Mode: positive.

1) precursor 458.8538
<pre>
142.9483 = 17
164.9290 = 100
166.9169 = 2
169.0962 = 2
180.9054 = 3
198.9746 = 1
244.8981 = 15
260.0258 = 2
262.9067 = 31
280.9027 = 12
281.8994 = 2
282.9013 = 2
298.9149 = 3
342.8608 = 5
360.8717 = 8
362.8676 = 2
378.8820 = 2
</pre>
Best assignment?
Reads as inorganic or metal-containing ion. (p = 0.80). Retention 19 s.

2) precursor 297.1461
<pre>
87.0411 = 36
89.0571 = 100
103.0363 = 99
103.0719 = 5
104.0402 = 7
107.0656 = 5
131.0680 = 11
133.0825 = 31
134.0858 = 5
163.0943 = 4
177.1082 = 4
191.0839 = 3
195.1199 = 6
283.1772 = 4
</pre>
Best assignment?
Likely magnesium adduct ion: MgC10H24N3O4Na+. (p = 0.57). Retention 179 s.

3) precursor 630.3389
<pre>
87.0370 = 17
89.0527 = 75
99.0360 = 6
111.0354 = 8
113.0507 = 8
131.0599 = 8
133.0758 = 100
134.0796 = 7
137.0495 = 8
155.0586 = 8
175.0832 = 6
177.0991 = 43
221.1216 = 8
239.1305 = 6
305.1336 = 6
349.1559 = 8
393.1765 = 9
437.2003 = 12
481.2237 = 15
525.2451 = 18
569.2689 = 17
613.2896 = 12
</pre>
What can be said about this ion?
Ion formula probably C34H42N7O5+. The selected precursor is its M+2 isotope peak. (p = 0.54). Retention 271 s.

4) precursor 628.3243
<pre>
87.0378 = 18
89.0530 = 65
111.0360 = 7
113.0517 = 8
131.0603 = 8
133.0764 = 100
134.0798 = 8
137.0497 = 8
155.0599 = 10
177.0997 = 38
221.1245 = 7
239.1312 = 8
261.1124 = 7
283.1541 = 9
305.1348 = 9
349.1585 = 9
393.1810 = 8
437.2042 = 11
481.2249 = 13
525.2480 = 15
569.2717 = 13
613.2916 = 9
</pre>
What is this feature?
Ion formula probably C34H42N7O5+. (p = 0.73). Retention 274 s.
Peaks: 131.0603: C8H7N2+; 155.0599: C10H7N2+; 221.1245: C7H17N4O4+; 239.1312: C14H15N4+; 525.2480: C31H33N4O4+; 569.2717: C33H37N4O5+ loss of CH5N3

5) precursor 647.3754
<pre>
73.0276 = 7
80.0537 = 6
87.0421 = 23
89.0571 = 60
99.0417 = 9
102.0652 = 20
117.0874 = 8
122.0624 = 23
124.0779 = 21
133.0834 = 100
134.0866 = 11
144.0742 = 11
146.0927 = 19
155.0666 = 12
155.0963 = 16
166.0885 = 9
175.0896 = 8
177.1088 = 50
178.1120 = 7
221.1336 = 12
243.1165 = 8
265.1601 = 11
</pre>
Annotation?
Ion formula probably C34H56NaO10+. The call may need more than this one scan. Some main peaks are unassigned, so the spectrum may be mixed. Retention 298 s.

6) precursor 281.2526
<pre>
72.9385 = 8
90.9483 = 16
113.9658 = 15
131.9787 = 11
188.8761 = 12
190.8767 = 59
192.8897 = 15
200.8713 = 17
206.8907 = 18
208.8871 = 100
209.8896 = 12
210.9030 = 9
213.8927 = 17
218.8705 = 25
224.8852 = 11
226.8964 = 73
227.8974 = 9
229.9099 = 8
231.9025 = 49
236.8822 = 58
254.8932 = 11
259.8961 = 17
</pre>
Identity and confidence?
Reads as inorganic or metal-containing ion. (p = 0.80). Retention 464 s.

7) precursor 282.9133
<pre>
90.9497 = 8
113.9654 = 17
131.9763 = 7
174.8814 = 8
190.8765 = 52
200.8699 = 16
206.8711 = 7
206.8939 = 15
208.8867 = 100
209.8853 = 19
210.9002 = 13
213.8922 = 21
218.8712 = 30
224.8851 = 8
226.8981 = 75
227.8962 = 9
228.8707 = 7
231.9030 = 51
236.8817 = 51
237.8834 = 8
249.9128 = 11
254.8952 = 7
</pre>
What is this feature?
Reads as inorganic or metal-containing ion. (p = 0.80). Retention 471 s.

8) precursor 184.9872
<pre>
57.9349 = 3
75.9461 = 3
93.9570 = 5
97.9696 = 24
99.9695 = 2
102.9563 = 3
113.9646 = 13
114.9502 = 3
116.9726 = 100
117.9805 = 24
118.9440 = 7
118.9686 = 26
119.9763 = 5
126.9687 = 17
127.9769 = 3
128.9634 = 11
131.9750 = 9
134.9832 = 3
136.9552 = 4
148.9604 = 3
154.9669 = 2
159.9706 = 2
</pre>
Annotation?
Reads as inorganic or metal-containing ion. (p = 0.80). Retention 734 s.

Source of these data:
Source: Leptospira
MS platform: maXis
Preparation in this study: Leptospira cultures in EMJH or MM extracted from different culture volumes; C18 reversed-phase UHPLC, Bruker maXis Impact, positive-mode LC-MS/MS.
Sample: extract: 20 mL culture volume extracted; method: C18 RP-UHPLC, maXis Impact, positive mode; medium: minimal medium (MM)
